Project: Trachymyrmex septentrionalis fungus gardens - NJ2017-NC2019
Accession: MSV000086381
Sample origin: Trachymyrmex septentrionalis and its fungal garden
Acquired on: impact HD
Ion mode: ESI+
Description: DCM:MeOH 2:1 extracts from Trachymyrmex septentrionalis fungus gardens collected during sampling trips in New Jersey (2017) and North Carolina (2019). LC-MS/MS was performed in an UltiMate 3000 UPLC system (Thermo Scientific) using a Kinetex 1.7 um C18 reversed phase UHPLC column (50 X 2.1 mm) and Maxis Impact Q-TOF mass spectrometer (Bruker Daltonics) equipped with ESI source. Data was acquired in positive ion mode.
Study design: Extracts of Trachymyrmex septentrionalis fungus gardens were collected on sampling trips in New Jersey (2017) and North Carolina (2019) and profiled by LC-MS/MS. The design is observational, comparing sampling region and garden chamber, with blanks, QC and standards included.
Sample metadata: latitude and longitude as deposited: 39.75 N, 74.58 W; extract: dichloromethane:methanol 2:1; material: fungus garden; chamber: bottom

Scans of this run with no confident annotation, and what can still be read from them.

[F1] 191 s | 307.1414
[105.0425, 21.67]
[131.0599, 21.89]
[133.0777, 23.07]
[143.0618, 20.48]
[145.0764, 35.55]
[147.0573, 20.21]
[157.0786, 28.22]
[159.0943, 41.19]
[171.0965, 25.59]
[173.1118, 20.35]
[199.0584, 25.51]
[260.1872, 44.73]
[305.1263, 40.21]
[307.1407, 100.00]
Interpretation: Not annotated.

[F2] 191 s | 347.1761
[131.0610, 8.97] <C8H7N2+>
[145.0778, 7.42]
[183.0609, 12.51]
[189.0716, 8.58]
[197.0774, 10.47]
[201.0737, 8.22]
[203.0889, 23.43]
[207.0997, 9.40]
[225.1111, 61.52]
[265.1459, 18.63] <C18H19NO+•>
[283.1576, 100.00] <C18H21NO2+•>
[284.1608, 14.05]
[311.1536, 8.89] <C22H19N2+>
[329.1654, 26.73] <C22H21N2O+>
Interpretation: Best ion formula, uncertain: C22H23N2O2+. This ion alone may not settle the call. (p = 0.83)

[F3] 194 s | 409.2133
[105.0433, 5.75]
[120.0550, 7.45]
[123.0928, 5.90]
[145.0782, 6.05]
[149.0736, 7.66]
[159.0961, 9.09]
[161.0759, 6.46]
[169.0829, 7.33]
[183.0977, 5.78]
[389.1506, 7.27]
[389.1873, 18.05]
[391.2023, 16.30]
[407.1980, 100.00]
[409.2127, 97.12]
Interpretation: Best ion formula, uncertain: C24H29N2O4+. This scan alone may not settle the call.

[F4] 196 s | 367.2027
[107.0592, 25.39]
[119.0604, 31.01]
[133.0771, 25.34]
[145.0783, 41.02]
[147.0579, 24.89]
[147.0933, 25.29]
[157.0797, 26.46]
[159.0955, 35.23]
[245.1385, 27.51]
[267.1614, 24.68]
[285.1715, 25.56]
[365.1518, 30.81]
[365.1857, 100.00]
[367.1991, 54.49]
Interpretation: Low-mass fragments fit 119.0604 C7H7N2+.

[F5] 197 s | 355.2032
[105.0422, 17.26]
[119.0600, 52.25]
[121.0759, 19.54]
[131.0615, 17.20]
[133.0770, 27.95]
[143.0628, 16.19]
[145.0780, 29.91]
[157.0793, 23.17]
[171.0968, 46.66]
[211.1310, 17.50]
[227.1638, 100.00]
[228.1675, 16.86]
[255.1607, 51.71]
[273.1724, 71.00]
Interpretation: Low-mass fragments fit 121.0759 C7H9N2+, 119.0600 C7H7N2+. Formula candidates: C21H27N2O3+ 0.17.

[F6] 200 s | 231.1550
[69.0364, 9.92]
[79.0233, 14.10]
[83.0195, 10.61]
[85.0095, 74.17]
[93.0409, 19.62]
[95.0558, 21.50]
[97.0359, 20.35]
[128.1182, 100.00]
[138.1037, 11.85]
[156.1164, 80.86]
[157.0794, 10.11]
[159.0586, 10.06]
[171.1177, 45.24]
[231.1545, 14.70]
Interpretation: Low-mass fragments fit 128.1182 C6H14N3+.

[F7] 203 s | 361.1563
[197.0777, 42.50]
[223.0953, 58.06]
[224.1014, 41.46]
[243.0880, 47.53] <C14H13NO3+•>
[251.0934, 50.54] <C16H13NO2+•>
[251.1316, 78.61] <C14H18FNO2+•>
[267.0885, 29.39] <C16H13NO3+•>
[269.1049, 92.04]
[269.1404, 31.57] <C17H19NO2+•>
[279.1271, 76.27] <C15H18FNO3+•>
[283.0839, 47.78] <C16H13NO4+•>
[297.0990, 39.53] <C17H15NO4+•>
[297.1383, 100.00]
[361.1558, 29.88] <C19H22FN2O4+ precursor>
Interpretation: Likely formula C19H21FN2O4 ([M+H]+, ion C19H22FN2O4+). This scan alone may not settle the call. (p = 0.80).
Candidates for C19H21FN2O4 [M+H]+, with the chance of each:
  nadifloxacin, CC1CCc2c(N3CCC(O)CC3)c(F)cc3c(=O)c(C(=O)O)cn1c23: 0.25
  CC1C(=O)Cc2c(N3CCC(O)CC3)c(F)cc3c2N1C=CC3C(=O)O: 0.05
  not listed: 0.70

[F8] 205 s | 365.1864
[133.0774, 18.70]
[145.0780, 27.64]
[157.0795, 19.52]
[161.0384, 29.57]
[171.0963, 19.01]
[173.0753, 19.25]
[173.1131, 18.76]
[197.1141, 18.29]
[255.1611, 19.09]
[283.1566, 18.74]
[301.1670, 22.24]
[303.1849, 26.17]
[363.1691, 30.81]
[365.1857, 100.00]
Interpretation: Best ion formula, uncertain: C22H25N2O3+. This scan alone may not settle the call.

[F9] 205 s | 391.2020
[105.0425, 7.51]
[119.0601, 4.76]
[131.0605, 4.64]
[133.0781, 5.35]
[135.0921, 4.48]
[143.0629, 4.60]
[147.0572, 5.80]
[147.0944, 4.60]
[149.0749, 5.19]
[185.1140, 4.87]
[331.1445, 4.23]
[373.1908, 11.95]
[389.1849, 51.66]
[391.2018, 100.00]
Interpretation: Best ion formula, uncertain: C24H27N2O3+. This scan alone may not settle the call.

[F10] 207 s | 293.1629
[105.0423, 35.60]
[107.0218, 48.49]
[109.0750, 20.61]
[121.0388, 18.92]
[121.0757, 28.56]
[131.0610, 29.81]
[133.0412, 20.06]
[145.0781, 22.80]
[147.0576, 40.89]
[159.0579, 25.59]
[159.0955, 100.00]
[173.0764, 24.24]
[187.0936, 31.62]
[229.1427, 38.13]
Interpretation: Low-mass fragments fit 121.0757 C7H9N2+.

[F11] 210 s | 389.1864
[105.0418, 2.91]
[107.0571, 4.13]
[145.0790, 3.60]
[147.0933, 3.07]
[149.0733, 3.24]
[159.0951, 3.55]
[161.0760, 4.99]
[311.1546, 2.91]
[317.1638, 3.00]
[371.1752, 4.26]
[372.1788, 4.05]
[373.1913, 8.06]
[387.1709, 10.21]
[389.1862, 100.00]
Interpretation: Best ion formula, uncertain: C24H25N2O3+. This scan alone may not settle the call.

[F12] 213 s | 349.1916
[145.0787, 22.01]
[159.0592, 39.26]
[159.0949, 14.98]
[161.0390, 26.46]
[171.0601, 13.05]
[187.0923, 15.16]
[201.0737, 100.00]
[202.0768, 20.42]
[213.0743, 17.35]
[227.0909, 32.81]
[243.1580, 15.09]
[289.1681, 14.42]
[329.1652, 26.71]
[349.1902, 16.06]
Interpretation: Best ion formula, uncertain: C22H25N2O2+. This ion alone may not settle the call. Much of the strong signal is not assigned to this ion.

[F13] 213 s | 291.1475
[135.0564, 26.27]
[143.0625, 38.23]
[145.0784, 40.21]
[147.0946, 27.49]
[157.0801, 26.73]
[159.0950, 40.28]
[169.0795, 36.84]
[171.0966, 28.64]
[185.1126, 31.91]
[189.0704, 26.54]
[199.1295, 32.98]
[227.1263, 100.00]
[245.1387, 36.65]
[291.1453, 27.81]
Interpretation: Not annotated.

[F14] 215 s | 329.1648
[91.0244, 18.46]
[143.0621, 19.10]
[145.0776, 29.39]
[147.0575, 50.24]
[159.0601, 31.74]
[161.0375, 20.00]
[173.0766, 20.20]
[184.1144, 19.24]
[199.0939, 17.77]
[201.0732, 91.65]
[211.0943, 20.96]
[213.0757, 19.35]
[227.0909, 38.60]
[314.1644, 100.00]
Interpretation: No annotation.

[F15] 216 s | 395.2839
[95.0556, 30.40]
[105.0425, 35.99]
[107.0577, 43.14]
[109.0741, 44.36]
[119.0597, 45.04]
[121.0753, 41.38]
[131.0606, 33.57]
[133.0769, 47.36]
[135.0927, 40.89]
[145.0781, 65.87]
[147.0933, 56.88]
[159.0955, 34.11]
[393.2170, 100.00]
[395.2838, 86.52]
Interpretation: Low-mass fragments fit 131.0606 C8H7N2+.

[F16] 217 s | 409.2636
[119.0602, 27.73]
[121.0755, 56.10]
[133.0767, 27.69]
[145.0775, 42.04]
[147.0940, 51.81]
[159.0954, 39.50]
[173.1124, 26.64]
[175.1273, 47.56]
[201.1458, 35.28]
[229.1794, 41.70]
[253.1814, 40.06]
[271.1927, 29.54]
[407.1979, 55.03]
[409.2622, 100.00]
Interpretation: Low-mass fragments fit 119.0602 C7H7N2+.

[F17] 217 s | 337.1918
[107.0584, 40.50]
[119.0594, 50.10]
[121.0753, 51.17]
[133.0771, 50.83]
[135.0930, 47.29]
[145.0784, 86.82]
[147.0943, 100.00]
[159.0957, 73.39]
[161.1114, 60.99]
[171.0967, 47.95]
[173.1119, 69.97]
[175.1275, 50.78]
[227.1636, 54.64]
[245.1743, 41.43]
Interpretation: Best ion formula, uncertain: C21H25N2O2+. Much of the strong signal is not assigned to this ion.

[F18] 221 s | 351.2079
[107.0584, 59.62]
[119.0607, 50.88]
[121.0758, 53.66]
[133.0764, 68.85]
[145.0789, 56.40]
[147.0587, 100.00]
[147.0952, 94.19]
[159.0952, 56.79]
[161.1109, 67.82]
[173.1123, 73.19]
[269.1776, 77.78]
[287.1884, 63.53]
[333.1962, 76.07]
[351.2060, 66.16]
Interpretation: Mass differences fit H2O to 333.1962. Low-mass fragments fit 121.0758 C7H9N2+, 119.0607 C7H7N2+.

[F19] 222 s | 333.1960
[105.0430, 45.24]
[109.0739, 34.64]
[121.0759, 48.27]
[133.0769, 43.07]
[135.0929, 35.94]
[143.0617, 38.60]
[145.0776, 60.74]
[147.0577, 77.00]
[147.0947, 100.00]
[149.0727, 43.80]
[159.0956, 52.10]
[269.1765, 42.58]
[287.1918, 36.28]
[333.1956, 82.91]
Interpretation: Low-mass fragments fit 121.0759 C7H9N2+.

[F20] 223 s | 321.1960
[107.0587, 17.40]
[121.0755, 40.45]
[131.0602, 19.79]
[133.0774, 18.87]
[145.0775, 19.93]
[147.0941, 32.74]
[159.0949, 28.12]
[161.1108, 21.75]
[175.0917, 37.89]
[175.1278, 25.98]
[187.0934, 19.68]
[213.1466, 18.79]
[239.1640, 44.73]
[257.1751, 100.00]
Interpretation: Low-mass fragments fit 131.0602 C8H7N2+, 121.0755 C7H9N2+.

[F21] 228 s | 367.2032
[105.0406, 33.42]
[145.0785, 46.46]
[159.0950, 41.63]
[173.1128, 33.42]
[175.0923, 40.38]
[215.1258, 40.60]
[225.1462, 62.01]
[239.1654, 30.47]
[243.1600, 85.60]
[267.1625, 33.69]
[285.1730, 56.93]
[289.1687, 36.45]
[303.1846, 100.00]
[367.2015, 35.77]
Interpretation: Likely formula C22H26N2O3 ([M+H]+, ion C22H27N2O3+).

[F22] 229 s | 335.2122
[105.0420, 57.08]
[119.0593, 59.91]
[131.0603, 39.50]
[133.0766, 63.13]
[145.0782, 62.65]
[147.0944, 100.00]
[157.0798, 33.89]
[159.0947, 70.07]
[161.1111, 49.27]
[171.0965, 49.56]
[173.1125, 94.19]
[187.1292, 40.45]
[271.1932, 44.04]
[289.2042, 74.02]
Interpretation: Low-mass fragments fit 131.0603 C8H7N2+.

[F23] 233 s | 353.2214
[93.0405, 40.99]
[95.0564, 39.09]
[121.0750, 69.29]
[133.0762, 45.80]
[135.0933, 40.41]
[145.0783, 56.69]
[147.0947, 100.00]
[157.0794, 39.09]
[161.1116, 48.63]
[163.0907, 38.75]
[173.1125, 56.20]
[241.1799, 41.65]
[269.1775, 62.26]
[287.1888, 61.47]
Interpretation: Unknown.

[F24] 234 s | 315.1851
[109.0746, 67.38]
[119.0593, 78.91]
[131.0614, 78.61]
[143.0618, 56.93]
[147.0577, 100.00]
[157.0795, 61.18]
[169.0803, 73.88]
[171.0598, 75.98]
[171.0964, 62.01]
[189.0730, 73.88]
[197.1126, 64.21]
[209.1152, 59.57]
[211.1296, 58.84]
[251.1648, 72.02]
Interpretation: Not annotated.

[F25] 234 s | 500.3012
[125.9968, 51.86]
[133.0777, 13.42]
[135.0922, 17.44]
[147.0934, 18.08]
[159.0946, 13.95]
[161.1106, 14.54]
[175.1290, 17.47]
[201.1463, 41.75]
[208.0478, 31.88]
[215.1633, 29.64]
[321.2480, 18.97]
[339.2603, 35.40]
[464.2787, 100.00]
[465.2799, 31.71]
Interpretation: Mass differences fit 2 H2O to 464.2787.

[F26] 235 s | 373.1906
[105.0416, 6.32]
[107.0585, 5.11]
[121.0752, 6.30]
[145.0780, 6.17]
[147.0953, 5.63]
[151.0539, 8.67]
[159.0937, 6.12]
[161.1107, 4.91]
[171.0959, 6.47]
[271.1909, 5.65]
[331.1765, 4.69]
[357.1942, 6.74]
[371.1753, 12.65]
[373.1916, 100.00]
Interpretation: No annotation.

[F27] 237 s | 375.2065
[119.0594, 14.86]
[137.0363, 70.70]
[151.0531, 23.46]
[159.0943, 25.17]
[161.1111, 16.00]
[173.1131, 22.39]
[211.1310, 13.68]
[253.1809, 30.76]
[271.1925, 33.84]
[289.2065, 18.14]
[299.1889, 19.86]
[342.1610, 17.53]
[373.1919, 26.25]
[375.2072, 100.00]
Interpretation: Mass differences fit C3H2O3 to 289.2065.

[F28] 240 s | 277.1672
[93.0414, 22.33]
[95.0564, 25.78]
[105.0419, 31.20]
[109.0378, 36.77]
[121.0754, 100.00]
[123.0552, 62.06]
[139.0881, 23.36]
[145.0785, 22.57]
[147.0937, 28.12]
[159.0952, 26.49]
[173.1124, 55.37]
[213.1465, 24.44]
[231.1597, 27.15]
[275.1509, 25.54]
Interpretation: Low-mass fragments fit 123.0552 C6H7N2O+.

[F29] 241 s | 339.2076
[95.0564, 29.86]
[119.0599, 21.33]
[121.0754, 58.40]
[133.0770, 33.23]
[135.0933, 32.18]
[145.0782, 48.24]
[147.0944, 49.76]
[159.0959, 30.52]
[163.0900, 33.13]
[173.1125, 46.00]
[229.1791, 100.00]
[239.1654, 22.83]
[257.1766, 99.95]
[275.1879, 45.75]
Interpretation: Low-mass fragments fit 119.0599 C7H7N2+.
